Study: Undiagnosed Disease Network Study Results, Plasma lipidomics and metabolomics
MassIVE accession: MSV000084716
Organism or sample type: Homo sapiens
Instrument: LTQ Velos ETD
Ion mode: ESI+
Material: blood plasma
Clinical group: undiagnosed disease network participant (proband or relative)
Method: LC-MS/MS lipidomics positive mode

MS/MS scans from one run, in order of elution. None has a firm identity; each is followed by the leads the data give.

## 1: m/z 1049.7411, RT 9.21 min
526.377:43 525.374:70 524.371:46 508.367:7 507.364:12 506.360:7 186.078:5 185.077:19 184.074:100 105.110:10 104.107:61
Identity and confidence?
The ion is C52H109N2O14P2+. What was isolated is the M+2 isotope of that ion.

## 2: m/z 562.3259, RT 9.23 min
562.324:11[C26H54KNO7P+ (precursor)] 506.292:4 503.253:37[C23H45KO7P+ (C3H9N lost)] 447.218:5 104.107:100[C5H14NO+]
Best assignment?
A weak lead: LPC 18:0, C26H54NO7P, [M+K]+.

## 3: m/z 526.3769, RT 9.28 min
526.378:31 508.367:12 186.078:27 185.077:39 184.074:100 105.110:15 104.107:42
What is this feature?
The ion is C26H55NO7P+. What was isolated is the M+2 isotope of that ion.

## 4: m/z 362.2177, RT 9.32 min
293.097:11 269.304:15 157.087:21[C8H13O3+] 149.837:10 141.091:20[C8H13O2+] 137.096:15[C9H13O+] 131.070:15[C6H11O3+] 123.081:31[C8H11O+] 115.076:50[C6H11O2+] 113.060:61[C6H9O2+] 111.081:28[C7H11O+] 101.060:44[C5H9O2+] 99.044:100[C5H7O2+] 97.065:83[C6H9O+] 95.086:13[C7H11+]
Which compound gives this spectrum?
Likely formula C17H28O7 ([M+NH4]+, ion C17H32NO7+).

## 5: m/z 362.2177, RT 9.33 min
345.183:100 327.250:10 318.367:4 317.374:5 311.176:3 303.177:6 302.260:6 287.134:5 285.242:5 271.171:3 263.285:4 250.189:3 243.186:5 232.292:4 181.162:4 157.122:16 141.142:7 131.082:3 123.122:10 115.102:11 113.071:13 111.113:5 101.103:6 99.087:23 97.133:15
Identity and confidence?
The ion is C17H32NO7+. This scan alone may not settle the call.

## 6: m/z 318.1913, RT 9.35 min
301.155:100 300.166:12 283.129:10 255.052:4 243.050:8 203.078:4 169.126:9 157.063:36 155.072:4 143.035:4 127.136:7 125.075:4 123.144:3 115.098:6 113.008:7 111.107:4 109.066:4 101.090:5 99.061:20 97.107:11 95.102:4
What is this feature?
The ion is C15H28NO6+. This scan alone may not settle the call.

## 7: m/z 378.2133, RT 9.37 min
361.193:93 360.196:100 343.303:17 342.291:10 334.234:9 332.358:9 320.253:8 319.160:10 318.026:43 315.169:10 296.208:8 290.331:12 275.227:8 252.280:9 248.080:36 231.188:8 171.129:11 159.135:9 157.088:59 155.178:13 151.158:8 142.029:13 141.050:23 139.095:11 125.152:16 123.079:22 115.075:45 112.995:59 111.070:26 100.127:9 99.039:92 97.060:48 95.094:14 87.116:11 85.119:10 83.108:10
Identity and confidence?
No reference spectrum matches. Formula: undetermined. Small ions: 115.075 C6H11O2+, 87.116 C6H15+.

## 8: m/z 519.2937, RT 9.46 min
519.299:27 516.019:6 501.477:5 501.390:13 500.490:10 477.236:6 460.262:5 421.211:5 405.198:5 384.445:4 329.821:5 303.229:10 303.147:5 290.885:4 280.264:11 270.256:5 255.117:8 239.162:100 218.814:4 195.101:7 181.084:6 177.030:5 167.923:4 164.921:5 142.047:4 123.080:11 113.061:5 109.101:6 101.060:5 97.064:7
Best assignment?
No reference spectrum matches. Formula: undetermined. Small ions: 123.080 C8H11O+, 109.101 C8H13+.

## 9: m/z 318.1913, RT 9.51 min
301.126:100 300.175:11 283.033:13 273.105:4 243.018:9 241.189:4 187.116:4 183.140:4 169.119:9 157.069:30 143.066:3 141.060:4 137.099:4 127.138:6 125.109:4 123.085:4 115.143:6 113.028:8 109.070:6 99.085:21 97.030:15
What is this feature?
The ion is C15H28NO6+. This scan alone may not settle the call. Some main peaks are unassigned, so the spectrum may be mixed.

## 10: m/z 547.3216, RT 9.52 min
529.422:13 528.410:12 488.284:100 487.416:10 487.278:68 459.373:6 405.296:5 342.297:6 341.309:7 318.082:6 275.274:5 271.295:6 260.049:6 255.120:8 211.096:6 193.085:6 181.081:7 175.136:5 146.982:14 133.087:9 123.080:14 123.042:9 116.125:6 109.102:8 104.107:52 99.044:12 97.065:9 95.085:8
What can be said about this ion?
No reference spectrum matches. Formula: undetermined. Small ions: 109.102 C8H13+, 104.107 C5H14NO+, 97.065 C6H9O+, 95.085 C7H11+. Possible markers: 104.107 (choline).

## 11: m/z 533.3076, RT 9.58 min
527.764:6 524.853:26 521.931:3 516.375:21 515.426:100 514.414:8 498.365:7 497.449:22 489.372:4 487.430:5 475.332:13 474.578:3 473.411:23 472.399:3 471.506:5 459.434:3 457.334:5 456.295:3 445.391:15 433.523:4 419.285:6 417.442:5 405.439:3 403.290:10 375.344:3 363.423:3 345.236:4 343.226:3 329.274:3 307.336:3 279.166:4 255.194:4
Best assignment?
Tentative composition C28H46NaO8+. This scan alone may not settle the call.

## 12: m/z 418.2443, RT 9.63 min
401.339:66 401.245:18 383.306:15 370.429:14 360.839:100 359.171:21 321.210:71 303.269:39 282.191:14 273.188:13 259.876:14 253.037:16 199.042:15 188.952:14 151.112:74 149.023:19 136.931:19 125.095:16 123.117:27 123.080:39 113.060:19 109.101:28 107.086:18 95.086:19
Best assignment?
Tentative composition C20H36NO8+. This scan alone may not settle the call.

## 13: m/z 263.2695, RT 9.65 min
245.227:20 245.153:8 245.117:3 217.122:3 175.148:3 147.117:3 137.096:3 132.138:100[C7H18NO+ (C7H17NO lost)] 123.117:4 123.081:3 121.101:3 109.101:5[C8H13+ (C6H22N2O2 lost)] 104.992:5 95.085:4[C7H11+ (C7H24N2O2 lost)]
Best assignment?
Tentative composition C14H35N2O2+.

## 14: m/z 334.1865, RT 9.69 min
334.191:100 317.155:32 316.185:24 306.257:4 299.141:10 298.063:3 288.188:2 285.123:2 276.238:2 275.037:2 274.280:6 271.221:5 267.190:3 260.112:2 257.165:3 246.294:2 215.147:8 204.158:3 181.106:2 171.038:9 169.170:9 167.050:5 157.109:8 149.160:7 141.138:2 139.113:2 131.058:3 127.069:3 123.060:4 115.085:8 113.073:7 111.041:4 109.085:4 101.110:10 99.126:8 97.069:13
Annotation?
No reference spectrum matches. Formula: undetermined. Small ions: 169.170 C10H21N2+, 141.138 C8H17N2+.

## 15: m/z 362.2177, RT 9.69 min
344.227:10 338.081:9 219.009:10 157.085:17[C8H13O3+] 146.061:9 139.076:11[C8H11O2+] 137.097:10 131.071:18[C6H11O3+] 123.117:12[C9H15+] 123.081:24[C8H11O+] 121.101:11[C9H13+] 115.075:27[C6H11O2+] 113.060:30[C6H9O2+] 111.081:13[C7H11O+] 105.895:9 101.059:30[C5H9O2+] 99.044:100[C5H7O2+] 97.064:61[C6H9O+] 95.967:7 93.058:7
Identity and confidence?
Likely formula C17H28O7 ([M+NH4]+, ion C17H32NO7+).

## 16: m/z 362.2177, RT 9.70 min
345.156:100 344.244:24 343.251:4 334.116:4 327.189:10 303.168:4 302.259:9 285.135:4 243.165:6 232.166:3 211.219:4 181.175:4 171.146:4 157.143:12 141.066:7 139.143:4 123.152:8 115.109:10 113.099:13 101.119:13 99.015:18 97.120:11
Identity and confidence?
The ion is C17H32NO7+. This scan alone may not settle the call.
